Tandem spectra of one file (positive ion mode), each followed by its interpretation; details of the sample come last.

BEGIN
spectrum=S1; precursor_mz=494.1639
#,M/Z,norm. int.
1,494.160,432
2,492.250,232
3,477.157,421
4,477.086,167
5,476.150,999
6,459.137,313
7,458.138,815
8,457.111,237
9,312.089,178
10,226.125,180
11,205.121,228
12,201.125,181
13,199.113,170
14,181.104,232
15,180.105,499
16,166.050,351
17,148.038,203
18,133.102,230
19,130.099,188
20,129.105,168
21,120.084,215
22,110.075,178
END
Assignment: Precursor loses H2O to 476.150. Candidate ion formulas, none certain: C27H28NO6S+ (74% of fragment height). Under C27H28NO6S+: peaks explained: 476.150 C27H26NO5S+, 458.138 C27H24NO4S+, 312.089 C14H18NO5S+, 226.125 C12H20NOS+, 205.121 C13H17O2+, 199.113 C11H19OS+, 181.104 C11H17S+, 180.105 C7H18NO2S+, 166.050 C8H8NO3+, 148.038 C8H6NO2+, 133.102 C10H13+, 120.084 C5H14NS+. Observed at 4.8 min.

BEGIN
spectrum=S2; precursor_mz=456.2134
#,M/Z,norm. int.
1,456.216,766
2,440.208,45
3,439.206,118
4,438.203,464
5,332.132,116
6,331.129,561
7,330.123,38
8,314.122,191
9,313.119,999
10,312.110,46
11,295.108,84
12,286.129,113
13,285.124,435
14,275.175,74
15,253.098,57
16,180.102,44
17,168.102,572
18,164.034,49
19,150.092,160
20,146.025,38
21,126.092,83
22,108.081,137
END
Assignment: Likely formula C24H29N3O6 ([M+H]+, ion C24H30N3O6+). (p = 0.90). Observed at 4.9 min.
Peak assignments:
- 108.081 C7H10N+
- 126.092 C7H12NO+
- 150.092 C9H12NO+
- 164.034 C8H6NO3+
- 168.102 C9H14NO2+
- 180.102 C10H14NO2+
- 253.098 C15H13N2O2+
- 275.175 C16H23N2O2+
- 295.108 C17H15N2O3+
- 438.203 C24H28N3O5+ loss of H2O
- 456.216 C24H30N3O6+ (precursor)

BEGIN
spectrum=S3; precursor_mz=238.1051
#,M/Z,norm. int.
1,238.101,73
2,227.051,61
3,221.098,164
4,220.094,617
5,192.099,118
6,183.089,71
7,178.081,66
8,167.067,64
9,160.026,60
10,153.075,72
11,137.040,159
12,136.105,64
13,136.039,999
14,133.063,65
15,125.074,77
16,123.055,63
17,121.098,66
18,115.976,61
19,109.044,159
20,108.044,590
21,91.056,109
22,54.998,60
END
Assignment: Likely formula C12H15NO4 ([M+H]+, ion C12H16NO4+). A better scan would help confirm this. (p = 0.86). Observed at 5.0 min.
Peak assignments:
- 108.044 C6H6NO+
- 133.063 C9H9O+
- 136.039 C7H6NO2+

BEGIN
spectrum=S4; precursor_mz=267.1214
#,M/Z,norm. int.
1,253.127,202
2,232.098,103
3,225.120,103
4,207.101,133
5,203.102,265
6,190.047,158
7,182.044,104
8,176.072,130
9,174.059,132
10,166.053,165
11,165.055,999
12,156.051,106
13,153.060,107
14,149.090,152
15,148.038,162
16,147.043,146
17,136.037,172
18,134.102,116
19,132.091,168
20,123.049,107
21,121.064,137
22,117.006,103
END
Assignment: The ion is C14H19O5+. A better scan would help confirm this. Much of the strong signal is not assigned to this ion. Observed at 5.0 min.

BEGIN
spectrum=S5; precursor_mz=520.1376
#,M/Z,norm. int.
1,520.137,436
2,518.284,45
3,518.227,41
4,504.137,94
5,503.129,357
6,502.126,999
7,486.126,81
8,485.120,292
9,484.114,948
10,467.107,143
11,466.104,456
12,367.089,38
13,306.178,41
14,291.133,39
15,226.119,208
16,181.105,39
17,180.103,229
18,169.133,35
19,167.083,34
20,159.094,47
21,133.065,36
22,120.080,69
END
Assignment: Precursor loses H2O to 502.126, 2 H2O to 484.114, 3 H2O to 466.104. Candidate ion formulas, none certain: C20H24F2N3O11+ (95% of fragment height). Observed at 4.9 min.

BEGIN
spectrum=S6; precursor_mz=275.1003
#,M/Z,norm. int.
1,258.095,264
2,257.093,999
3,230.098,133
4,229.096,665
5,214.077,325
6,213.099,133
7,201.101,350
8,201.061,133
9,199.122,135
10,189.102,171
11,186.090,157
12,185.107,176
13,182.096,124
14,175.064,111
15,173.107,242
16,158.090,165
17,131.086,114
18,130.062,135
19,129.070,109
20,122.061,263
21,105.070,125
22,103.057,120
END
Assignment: Likely formula C14H14N2O4 ([M+H]+, ion C14H15N2O4+). A better scan would help confirm this. (p = 0.87). Observed at 5.5 min.
Peak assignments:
- 105.070 C8H9+
- 122.061 C7H8NO+
- 129.070 C10H9+
- 131.086 C10H11+
- 173.107 C11H13N2+
- 182.096 C13H12N+ loss of CH3NO4
- 185.107 C12H13N2+ loss of C2H2O4
- 186.090 C12H12NO+ loss of C2H3NO3
- 189.102 C11H13N2O+ loss of C3H2O3
- 201.101 C12H13N2O+ loss of C2H2O3
- 229.096 C13H13N2O2+ loss of CH2O2
- 257.093 C14H13N2O3+ loss of H2O

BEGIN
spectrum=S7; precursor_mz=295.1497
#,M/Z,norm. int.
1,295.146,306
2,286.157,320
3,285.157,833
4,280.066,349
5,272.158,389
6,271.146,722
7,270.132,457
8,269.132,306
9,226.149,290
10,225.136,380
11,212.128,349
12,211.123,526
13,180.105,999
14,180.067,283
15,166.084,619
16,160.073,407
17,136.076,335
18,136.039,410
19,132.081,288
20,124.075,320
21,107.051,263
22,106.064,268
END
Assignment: By mass alone: 132.081 C9H10N+. Observed at 5.4 min.

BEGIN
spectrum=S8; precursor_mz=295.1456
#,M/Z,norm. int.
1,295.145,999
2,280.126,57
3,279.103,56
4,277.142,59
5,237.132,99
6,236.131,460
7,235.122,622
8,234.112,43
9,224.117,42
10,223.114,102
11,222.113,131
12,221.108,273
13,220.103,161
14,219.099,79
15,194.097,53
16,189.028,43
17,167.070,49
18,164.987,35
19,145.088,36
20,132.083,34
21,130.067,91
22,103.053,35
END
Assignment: Likely formula C18H18N2O2 ([M+H]+, ion C18H19N2O2+). (p = 0.70). Observed at 4.9 min.
Peak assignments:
- 103.053 C8H7+
- 194.097 C14H12N+
- 221.108 C15H13N2+ loss of C3H6O2
- 235.122 C16H15N2+ loss of C2H4O2
- 295.145 C18H19N2O2+ (precursor)
Structure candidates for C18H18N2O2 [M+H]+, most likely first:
- COC(=O)Cc1c(-c2ccc(C)cc2)nc2ccc(C)cn12 (32%)
- none of these (68%)

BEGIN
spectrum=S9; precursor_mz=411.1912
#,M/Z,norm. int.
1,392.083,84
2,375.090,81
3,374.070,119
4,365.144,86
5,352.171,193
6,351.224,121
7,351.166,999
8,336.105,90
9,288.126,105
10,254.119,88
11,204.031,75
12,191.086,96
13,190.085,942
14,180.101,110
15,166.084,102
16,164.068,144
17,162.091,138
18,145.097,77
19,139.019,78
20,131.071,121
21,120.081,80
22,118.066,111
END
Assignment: Likely formula C23H26N2O5 ([M+H]+, ion C23H27N2O5+). Class: Carboxylic acids and derivatives. (p = 0.87). Observed at 5.2 min.
Peak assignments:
- 118.066 C8H8N+
- 120.081 C8H10N+
- 131.071 C6H11O3+
- 145.097 C6H13N2O2+
- 162.091 C10H12NO+
- 180.101 C10H14NO2+
- 190.085 C11H12NO2+
- 254.119 C16H16NO2+
- 351.166 C21H23N2O3+ loss of C2H4O2
Structure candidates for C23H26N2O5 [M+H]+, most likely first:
- COC(=O)C(CCc1ccccc1)NC1CCc2ccccc2N(CC(=O)O)C1=O (in silico) (20%)
- none of these (80%)

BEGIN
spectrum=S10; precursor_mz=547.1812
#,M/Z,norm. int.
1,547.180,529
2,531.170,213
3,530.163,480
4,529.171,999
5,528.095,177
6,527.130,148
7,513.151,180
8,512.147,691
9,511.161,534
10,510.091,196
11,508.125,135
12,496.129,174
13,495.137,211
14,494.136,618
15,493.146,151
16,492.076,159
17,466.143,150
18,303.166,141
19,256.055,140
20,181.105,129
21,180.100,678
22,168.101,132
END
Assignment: Precursor loses H2O to 529.171, 2 H2O to 511.161, 3 H2O to 493.146. Candidate ion formulas, none certain: C28H27N4O8+ (70% of fragment height). Observed at 5.3 min.

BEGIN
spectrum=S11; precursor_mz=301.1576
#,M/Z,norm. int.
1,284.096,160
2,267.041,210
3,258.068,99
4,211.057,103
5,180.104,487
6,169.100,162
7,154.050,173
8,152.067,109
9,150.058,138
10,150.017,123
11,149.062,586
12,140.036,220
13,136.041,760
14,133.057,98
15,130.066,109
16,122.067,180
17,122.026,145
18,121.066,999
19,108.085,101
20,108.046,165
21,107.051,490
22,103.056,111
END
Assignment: Tentative composition C17H21N2O3+. This ion alone may not settle the call. Much of the strong signal is not assigned to this ion. Observed at 4.9 min.

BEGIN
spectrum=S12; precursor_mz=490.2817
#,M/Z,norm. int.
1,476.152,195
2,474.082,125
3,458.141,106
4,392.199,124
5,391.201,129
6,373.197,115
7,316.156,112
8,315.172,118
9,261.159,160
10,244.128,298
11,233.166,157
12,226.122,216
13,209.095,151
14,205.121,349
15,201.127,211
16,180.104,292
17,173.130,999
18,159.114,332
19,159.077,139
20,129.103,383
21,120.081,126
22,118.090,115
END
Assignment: By mass alone: 129.103 C6H13N2O+, 120.081 C8H10N+. Observed at 4.8 min.

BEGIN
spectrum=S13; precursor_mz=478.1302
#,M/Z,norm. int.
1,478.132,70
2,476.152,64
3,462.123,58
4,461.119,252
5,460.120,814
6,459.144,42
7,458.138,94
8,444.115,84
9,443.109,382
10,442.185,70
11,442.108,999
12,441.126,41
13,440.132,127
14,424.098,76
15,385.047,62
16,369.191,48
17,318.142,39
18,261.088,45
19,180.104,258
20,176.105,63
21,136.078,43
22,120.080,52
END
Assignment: Precursor loses H2O to 460.120, 2 H2O to 442.108. Observed at 4.8 min.

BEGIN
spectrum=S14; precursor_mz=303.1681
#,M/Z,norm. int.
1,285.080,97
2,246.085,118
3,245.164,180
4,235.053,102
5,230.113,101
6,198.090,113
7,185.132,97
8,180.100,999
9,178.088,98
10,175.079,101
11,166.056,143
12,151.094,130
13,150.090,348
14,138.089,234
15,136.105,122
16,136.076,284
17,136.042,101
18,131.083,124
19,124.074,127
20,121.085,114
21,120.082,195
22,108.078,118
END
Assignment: Likely formula C17H22N2O3 ([M+H]+, ion C17H23N2O3+). A better scan would help confirm this. (p = 0.72). Observed at 5.1 min.
Peak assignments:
- 120.082 C8H10N+
- 121.085 C5H13O3+
- 124.074 C7H10NO+
- 136.076 C8H10NO+
- 150.090 C9H12NO+
- 180.100 C10H14NO2+
- 185.132 C14H17+
- 198.090 C13H12NO+
- 245.164 C15H21N2O+ loss of C2H2O2

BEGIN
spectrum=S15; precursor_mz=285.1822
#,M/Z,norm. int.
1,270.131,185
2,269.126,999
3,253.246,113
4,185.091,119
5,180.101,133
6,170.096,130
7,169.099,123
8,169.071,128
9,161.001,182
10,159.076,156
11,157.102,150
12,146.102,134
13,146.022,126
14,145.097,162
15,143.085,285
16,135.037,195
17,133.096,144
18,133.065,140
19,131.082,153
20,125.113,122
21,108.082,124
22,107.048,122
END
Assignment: By mass alone: 133.096 C5H13N2O2+, 108.082 C7H10N+. Observed at 5.2 min.

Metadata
Organism: Homo sapiens
Mass spectrometer: maXis
Study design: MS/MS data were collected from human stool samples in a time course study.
Material: stool
Method: maXis instrument, MS/MS
Title: Human Stool Study from Human Stool
